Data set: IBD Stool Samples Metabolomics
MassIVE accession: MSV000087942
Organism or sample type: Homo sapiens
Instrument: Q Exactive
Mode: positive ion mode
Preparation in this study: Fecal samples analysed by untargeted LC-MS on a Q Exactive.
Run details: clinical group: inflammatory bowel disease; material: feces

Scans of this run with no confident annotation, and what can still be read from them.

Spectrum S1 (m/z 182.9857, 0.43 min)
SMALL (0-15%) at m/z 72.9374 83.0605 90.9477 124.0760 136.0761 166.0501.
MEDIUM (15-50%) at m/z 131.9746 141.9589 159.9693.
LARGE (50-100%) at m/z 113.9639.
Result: Reads as inorganic or metal-containing ion.

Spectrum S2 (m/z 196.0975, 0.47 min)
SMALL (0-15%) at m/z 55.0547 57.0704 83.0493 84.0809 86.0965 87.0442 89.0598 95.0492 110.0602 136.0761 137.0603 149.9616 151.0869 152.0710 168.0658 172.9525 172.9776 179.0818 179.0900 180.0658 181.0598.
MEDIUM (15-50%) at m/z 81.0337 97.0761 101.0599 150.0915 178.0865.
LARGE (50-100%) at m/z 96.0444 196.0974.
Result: Ion C10H14NO3+, likely [M+H]+ of C10H13NO3; structure open.
Assigned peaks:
55.0547 C4H7+ (C6H7NO3 lost)
57.0704 C4H9+ (C6H5NO3 lost)
81.0337 C5H5O+ (C5H9NO2 lost)
83.0493 C5H7O+ (C5H7NO2 lost)
84.0809 C5H10N+ (C5H4O3 lost)
87.0442 C4H7O2+ (C6H7NO lost)
89.0598 C4H9O2+ (C6H5NO lost)
95.0492 C6H7O+ (C4H7NO2 lost)
96.0444 C5H6NO+ (C5H8O2 lost)
101.0599 C5H9O2+ (C5H5NO lost)
110.0602 C6H8NO+ (C4H6O2 lost)
136.0761 C8H10NO+ (C2H4O2 lost)
137.0603 C8H9O2+ (C2H5NO lost)
150.0915 C9H12NO+ (CH2O2 lost)
152.0710 C8H10NO2+ (C2H4O lost)
168.0658 C8H10NO3+ (C2H4 lost)
178.0865 C10H12NO2+ (H2O lost)
180.0658 C9H10NO3+ (CH4 lost)
196.0974 C10H14NO3+ (precursor)

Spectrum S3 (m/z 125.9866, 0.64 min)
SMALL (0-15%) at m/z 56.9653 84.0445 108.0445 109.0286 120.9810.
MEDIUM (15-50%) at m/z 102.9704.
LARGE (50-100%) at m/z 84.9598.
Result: Reads as calcium adduct ion (CaC3H4NO2+).

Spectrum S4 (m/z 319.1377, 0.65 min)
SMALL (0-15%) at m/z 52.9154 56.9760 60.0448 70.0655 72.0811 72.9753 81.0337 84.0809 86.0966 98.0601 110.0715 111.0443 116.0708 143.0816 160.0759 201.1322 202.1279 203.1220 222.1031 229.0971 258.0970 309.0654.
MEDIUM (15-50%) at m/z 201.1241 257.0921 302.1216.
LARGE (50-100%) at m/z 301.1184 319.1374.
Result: By mass alone: 143.0816 C6H11N2O2+, 116.0708 C5H10NO2+, 111.0443 C6H7O2+, 98.0601 C5H8NO+, 86.0966 C5H12N+, 84.0809 C5H10N+, 81.0337 C5H5O+, 72.0811 C4H10N+, 70.0655 C4H8N+. No confident formula. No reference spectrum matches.

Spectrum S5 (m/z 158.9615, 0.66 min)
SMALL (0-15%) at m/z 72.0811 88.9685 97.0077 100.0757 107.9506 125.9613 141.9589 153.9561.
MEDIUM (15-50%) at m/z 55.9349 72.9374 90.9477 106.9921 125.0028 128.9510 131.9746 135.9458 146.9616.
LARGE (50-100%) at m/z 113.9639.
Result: Reads as inorganic or metal-containing ion.

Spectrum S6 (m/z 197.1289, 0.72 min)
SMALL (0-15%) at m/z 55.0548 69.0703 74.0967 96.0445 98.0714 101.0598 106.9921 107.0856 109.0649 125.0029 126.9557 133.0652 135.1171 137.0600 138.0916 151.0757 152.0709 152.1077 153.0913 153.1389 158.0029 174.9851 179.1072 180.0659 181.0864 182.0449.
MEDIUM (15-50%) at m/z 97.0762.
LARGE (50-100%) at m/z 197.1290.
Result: Ion formula probably C10H17N2O2+.
Assigned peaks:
55.0548 C4H7+ (C6H10N2O2 lost)
69.0703 C5H9+ (C5H8N2O2 lost)
74.0967 C4H12N+ (C6H5NO2 lost)
96.0445 C5H6NO+ (C5H11NO lost)
97.0762 C5H9N2+ (C5H8O2 lost)
101.0598 C5H9O2+ (C5H8N2 lost)
107.0856 C8H11+ (C2H6N2O2 lost)
109.0649 C7H9O+ (C3H8N2O lost)
133.0652 C9H9O+ (CH8N2O lost)
137.0600 C8H9O2+ (C2H8N2 lost)
138.0916 C8H12NO+ (C2H5NO lost)
151.0757 C9H11O2+ (CH6N2 lost)
152.0709 C8H10NO2+ (C2H7N lost)
152.1077 C9H14NO+ (CH3NO lost)
153.0913 C9H13O2+ (CH4N2 lost)
153.1389 C9H17N2+ (CO2 lost)
197.1290 C10H17N2O2+ (precursor)

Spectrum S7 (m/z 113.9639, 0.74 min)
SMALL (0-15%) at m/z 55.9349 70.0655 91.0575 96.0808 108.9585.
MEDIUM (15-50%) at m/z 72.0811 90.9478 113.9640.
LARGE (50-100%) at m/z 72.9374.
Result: Reads as iron adduct ion (FeC2H4NO+).

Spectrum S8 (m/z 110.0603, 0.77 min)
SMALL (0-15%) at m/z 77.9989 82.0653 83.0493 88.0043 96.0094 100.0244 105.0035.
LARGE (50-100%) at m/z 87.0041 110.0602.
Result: Ion formula probably C6H8NO+. A better scan would help confirm this. Some main peaks are unassigned, so the spectrum may be mixed.

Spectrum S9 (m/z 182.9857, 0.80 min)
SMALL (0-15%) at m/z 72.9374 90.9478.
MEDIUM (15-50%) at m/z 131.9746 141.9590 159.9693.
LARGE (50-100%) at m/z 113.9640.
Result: Reads as inorganic or metal-containing ion.

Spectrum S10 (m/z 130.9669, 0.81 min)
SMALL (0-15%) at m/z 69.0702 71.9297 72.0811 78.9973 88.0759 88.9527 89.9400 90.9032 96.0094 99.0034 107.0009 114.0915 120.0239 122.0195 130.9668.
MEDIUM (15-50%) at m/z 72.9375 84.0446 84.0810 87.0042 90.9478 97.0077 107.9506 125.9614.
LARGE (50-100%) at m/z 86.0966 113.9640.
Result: Reads as iron adduct ion (FeC2H5NO2+).

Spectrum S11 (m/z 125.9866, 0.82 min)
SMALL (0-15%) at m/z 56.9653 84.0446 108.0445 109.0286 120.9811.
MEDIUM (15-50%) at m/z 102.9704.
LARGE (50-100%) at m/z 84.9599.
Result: Reads as calcium adduct ion (CaC3H4NO2+).

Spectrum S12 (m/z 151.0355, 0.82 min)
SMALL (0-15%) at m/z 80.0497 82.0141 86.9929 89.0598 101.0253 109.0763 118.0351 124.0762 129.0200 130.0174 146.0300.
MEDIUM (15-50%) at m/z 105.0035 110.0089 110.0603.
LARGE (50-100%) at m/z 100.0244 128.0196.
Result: Reads as magnesium adduct ion (MgC5H7N2O2+).

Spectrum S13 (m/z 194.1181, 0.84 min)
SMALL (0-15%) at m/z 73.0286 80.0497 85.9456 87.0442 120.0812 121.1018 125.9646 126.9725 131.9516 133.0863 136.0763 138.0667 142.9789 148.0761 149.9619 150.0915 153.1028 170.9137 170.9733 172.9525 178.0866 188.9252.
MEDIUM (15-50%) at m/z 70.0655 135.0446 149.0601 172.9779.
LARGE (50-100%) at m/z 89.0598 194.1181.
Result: Ion formula probably C11H16NO2+.
Assigned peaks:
70.0655 C4H8N+ (C7H8O2 lost)
73.0286 C3H5O2+ (C8H11N lost)
80.0497 C5H6N+ (C6H10O2 lost)
87.0442 C4H7O2+ (C7H9N lost)
120.0812 C8H10N+ (C3H6O2 lost)
121.1018 C9H13+ (C2H3NO2 lost)
135.0446 C8H7O2+ (C3H9N lost)
136.0763 C8H10NO+ (C3H6O lost)
148.0761 C9H10NO+ (C2H6O lost)
149.0601 C9H9O2+ (C2H7N lost)
150.0915 C9H12NO+ (C2H4O lost)
178.0866 C10H12NO2+ (CH4 lost)
194.1181 C11H16NO2+ (precursor)

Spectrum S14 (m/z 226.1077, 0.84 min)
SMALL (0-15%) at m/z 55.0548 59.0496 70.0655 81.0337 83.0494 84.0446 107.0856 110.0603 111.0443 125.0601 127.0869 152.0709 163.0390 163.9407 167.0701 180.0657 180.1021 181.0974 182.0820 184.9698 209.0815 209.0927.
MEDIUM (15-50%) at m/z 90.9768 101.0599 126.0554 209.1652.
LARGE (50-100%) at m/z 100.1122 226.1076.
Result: Ion C11H16NO4+, likely [M+H]+ of C11H15NO4; structure open.
Assigned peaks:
55.0548 C4H7+ (C7H9NO4 lost)
59.0496 C3H7O+ (C8H9NO3 lost)
70.0655 C4H8N+ (C7H8O4 lost)
81.0337 C5H5O+ (C6H11NO3 lost)
83.0494 C5H7O+ (C6H9NO3 lost)
84.0446 C4H6NO+ (C7H10O3 lost)
101.0599 C5H9O2+ (C6H7NO2 lost)
107.0856 C8H11+ (C3H5NO4 lost)
110.0603 C6H8NO+ (C5H8O3 lost)
111.0443 C6H7O2+ (C5H9NO2 lost)
125.0601 C7H9O2+ (C4H7NO2 lost)
126.0554 C6H8NO2+ (C5H8O2 lost)
152.0709 C8H10NO2+ (C3H6O2 lost)
163.0390 C9H7O3+ (C2H9NO lost)
167.0701 C9H11O3+ (C2H5NO lost)
180.0657 C9H10NO3+ (C2H6O lost)
180.1021 C10H14NO2+ (CH2O2 lost)
182.0820 C9H12NO3+ (C2H4O lost)
209.0815 C11H13O4+ (NH3 lost)
226.1076 C11H16NO4+ (precursor)

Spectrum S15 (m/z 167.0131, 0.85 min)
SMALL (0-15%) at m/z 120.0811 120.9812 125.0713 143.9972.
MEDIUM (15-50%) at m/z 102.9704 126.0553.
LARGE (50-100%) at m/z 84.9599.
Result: Reads as calcium adduct ion (CaC5H7N2O2+).

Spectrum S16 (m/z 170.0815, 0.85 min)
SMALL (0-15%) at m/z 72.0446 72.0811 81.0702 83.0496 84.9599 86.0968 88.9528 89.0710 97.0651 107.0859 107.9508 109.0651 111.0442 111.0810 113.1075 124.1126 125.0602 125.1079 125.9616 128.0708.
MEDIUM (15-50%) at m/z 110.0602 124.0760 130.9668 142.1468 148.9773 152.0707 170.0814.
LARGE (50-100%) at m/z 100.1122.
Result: Ion C8H12NO3+, likely [M+H]+ of C8H11NO3; structure open. Some main peaks are unassigned, so the spectrum may be mixed.

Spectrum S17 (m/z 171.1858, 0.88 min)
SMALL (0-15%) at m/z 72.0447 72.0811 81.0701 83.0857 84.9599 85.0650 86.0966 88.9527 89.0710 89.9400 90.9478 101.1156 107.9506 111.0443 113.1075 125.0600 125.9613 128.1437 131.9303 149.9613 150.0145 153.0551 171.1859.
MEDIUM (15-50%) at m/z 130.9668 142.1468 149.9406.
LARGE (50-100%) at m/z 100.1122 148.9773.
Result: Ion formula C10H23N2+; adduct and structure open. A better scan would help confirm this.

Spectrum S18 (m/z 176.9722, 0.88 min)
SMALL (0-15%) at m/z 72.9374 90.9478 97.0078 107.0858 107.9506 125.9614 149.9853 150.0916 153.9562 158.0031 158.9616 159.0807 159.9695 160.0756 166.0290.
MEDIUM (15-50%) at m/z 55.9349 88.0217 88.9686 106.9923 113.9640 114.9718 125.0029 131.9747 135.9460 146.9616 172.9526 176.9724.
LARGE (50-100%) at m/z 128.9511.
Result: Reads as inorganic or metal-containing ion.

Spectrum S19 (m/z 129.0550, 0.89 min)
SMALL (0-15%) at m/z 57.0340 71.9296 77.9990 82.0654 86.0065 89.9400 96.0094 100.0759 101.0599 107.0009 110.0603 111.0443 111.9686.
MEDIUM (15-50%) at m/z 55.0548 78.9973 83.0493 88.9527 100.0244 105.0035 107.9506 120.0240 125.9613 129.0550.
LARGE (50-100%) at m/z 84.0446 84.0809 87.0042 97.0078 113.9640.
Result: Mass differences fit H2O to 111.0443, CH2O2 to 83.0493, C2H2O3 to 55.0548. By mass alone: 111.0443 C6H7O2+, 101.0599 C5H9O2+, 84.0446 C4H6NO+, 83.0493 C5H7O+, 57.0340 C3H5O+, 55.0548 C4H7+. No confident formula. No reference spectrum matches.
